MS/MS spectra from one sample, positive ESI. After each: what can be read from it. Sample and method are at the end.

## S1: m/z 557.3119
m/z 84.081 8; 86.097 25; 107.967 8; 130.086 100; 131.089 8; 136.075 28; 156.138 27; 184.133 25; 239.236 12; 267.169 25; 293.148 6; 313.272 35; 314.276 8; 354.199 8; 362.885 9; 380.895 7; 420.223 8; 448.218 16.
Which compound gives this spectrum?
Fragments with one fitting formula: 86.097 C5H12N+, 84.081 C5H10N+. Often a marker: 86.097 (leucine or isoleucine immonium); isomers are possible. No formula scored well. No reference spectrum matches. Elutes at 13.0 min.

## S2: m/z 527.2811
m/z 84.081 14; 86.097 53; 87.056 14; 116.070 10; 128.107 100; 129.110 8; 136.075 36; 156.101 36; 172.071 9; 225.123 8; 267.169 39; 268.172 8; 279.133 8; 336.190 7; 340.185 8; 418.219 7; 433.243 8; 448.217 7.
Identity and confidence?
Fragments with one fitting formula: 116.070 C5H10NO2+, 87.056 C3H7N2O+, 86.097 C5H12N+, 84.081 C5H10N+. Often a marker: 86.097 (leucine or isoleucine immonium); isomers are possible. No formula scored well. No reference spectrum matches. Elutes at 12.4 min.

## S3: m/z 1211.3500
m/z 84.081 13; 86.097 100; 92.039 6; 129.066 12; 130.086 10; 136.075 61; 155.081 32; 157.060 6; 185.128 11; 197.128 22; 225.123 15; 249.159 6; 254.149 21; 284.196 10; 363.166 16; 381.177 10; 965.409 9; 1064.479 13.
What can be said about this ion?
Fragments with one fitting formula: 157.060 C6H9N2O3+, 129.066 C5H9N2O2+, 86.097 C5H12N+, 84.081 C5H10N+. Often a marker: 86.097 (leucine or isoleucine immonium); isomers are possible. No formula scored well. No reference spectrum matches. Elutes at 13.4 min.

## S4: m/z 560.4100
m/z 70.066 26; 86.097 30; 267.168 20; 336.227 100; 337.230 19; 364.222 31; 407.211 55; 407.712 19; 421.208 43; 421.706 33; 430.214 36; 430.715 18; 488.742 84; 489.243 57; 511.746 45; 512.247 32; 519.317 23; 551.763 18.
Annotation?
Fragments with one fitting formula: 86.097 C5H12N+, 70.066 C4H8N+. Often a marker: 86.097 (leucine or isoleucine immonium), 70.066 (proline immonium); isomers are possible. No formula scored well. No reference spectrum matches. Elutes at 13.0 min.

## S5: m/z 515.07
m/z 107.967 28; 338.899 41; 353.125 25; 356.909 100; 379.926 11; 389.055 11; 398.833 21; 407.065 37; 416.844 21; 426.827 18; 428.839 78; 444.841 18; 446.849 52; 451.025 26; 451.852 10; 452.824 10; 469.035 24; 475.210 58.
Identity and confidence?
Reads as inorganic or metal-containing ion. Elutes at 12.4 min.

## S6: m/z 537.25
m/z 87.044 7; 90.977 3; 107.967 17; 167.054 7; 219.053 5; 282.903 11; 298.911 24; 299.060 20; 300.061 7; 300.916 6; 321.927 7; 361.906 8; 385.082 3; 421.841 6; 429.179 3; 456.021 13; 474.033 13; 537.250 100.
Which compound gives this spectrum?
Fragments with one fitting formula: 87.044 C4H7O2+. No formula scored well. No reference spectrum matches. Elutes at 13.6 min.

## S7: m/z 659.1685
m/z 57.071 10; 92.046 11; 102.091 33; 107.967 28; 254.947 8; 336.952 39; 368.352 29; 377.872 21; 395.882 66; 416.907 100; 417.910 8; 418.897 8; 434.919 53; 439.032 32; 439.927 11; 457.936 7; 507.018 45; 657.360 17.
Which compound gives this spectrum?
Fragments with one fitting formula: 57.071 C4H9+. No formula scored well. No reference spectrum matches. Elutes at 13.5 min.

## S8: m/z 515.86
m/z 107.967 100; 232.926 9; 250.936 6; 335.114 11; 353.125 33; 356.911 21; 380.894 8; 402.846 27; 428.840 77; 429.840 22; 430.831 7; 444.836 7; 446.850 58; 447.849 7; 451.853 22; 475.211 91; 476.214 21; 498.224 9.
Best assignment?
Reads as inorganic or metal-containing ion. Elutes at 12.7 min.

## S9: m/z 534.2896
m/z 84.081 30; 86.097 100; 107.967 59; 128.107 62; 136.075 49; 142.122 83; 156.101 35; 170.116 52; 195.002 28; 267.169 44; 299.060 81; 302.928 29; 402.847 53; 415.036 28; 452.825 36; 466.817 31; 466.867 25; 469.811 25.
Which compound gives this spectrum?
Fragments with one fitting formula: 86.097 C5H12N+, 84.081 C5H10N+. Often a marker: 86.097 (leucine or isoleucine immonium), 84.081 (lysine or pipecolate immonium); isomers are possible. No formula scored well. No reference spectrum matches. Elutes at 12.6 min.

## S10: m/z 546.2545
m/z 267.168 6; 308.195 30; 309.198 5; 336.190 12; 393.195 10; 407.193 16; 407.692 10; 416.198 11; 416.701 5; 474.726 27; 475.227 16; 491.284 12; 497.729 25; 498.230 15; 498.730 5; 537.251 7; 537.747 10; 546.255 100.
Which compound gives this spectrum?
No formula scored well. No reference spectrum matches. Elutes at 12.4 min.

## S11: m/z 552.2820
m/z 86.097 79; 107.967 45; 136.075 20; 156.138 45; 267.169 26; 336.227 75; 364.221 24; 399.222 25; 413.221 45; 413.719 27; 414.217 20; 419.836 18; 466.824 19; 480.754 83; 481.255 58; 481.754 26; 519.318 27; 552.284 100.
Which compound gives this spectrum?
Fragments with one fitting formula: 86.097 C5H12N+. Often a marker: 86.097 (leucine or isoleucine immonium); isomers are possible. No formula scored well. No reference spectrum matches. Elutes at 13.0 min.

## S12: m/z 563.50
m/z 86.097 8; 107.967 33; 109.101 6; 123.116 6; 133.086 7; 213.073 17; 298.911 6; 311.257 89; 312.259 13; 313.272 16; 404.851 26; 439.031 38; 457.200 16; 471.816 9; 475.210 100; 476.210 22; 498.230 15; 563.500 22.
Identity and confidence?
Fragments with one fitting formula: 109.101 C8H13+, 86.097 C5H12N+. No formula scored well. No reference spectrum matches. Elutes at 13.6 min.

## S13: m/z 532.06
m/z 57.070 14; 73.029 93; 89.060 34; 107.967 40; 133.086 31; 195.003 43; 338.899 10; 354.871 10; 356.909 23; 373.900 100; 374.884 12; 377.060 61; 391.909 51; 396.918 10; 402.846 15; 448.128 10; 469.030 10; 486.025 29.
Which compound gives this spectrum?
Fragments with one fitting formula: 89.060 C4H9O2+, 73.029 C3H5O2+, 57.070 C4H9+. Often a marker: 89.060 (polyethylene glycol unit); isomers are possible. No formula scored well. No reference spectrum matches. Elutes at 13.5 min.

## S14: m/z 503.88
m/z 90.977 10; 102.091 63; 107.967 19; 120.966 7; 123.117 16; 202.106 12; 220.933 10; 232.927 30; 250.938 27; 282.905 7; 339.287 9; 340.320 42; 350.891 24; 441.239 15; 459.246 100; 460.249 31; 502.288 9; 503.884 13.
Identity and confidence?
Fragments with one fitting formula: 123.117 C9H15+. No formula scored well. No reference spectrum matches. Elutes at 13.1 min.

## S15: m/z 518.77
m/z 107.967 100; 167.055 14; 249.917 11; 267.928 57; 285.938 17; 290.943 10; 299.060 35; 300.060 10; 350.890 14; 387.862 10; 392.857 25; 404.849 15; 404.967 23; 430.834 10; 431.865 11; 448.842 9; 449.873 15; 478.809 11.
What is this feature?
Reads as inorganic or metal-containing ion. Elutes at 12.4 min.

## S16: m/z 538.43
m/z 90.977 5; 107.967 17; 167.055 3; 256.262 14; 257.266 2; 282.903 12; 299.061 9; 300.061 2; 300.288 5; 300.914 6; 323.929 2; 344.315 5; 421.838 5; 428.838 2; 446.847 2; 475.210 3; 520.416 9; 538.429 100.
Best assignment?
No formula scored well. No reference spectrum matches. Elutes at 12.9 min.

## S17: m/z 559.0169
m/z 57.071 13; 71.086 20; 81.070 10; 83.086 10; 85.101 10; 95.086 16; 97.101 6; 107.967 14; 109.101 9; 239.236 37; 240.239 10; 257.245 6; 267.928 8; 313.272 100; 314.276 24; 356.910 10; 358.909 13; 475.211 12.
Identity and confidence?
Fragments with one fitting formula: 109.101 C8H13+, 97.101 C7H13+, 95.086 C7H11+, 85.101 C6H13+, 83.086 C6H11+, 81.070 C6H9+, 71.086 C5H11+, 57.071 C4H9+. No formula scored well. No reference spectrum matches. Elutes at 13.5 min.

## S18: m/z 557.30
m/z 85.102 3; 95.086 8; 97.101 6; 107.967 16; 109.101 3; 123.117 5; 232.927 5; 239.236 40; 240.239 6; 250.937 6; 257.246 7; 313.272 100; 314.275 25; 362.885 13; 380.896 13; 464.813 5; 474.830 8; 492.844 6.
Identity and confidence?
Fragments with one fitting formula: 123.117 C9H15+, 97.101 C7H13+, 95.086 C7H11+. No formula scored well. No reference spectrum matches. Elutes at 13.2 min.

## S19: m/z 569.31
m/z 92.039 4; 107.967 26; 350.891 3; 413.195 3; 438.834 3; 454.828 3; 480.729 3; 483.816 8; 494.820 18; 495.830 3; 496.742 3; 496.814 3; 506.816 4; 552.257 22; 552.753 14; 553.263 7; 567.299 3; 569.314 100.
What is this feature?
No formula scored well. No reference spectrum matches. Elutes at 12.7 min.

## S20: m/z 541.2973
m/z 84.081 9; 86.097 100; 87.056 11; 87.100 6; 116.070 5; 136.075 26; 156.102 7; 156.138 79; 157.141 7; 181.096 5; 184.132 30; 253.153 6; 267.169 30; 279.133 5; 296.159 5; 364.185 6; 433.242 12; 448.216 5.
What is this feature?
Fragments with one fitting formula: 116.070 C5H10NO2+, 87.056 C3H7N2O+, 86.097 C5H12N+, 84.081 C5H10N+. Often a marker: 86.097 (leucine or isoleucine immonium); isomers are possible. No formula scored well. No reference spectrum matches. Elutes at 13.1 min.

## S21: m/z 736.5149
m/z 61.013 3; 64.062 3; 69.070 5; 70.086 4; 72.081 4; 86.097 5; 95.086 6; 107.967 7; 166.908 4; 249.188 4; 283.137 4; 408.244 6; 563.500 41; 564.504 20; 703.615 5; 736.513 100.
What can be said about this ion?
Fragments with one fitting formula: 95.086 C7H11+, 86.097 C5H12N+, 72.081 C4H10N+, 69.070 C5H9+. No formula scored well. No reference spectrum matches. Elutes at 12.9 min.

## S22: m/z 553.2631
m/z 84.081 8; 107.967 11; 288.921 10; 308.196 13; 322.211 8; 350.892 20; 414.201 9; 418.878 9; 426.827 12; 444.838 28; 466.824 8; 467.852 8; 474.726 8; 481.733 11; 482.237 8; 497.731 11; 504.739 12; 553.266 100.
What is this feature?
Fragments with one fitting formula: 84.081 C5H10N+. Often a marker: 84.081 (lysine or pipecolate immonium); isomers are possible. No formula scored well. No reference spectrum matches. Elutes at 12.6 min.

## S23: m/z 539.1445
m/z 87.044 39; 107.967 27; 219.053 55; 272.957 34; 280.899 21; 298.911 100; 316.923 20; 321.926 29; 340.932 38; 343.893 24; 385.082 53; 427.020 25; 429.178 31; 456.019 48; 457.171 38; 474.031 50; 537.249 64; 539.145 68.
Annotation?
Fragments with one fitting formula: 87.044 C4H7O2+. No formula scored well. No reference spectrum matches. Elutes at 13.5 min.

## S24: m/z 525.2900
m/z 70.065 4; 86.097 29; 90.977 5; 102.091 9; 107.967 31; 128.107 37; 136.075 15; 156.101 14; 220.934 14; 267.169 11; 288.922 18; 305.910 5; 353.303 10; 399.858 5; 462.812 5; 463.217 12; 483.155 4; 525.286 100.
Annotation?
Fragments with one fitting formula: 86.097 C5H12N+, 70.065 C4H8N+. Often a marker: 86.097 (leucine or isoleucine immonium); isomers are possible. No formula scored well. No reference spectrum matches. Elutes at 12.5 min.

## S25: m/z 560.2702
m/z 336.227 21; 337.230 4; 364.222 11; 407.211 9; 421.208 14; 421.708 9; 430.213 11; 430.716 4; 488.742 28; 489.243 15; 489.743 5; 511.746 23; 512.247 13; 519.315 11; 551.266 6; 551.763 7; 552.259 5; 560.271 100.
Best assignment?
No formula scored well. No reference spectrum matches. Elutes at 13.1 min.

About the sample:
Sample origin: Nostoc punctiforme
Mass spectrometer: Q Exactive
Preparation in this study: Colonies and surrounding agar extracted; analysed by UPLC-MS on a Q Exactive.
Sample: genotype: pks2 knockout; extract: colony and surrounding agar; strain: ATCC 29133 (PCC 73102)
Study: Nostoc punctiforme ATCC 29133
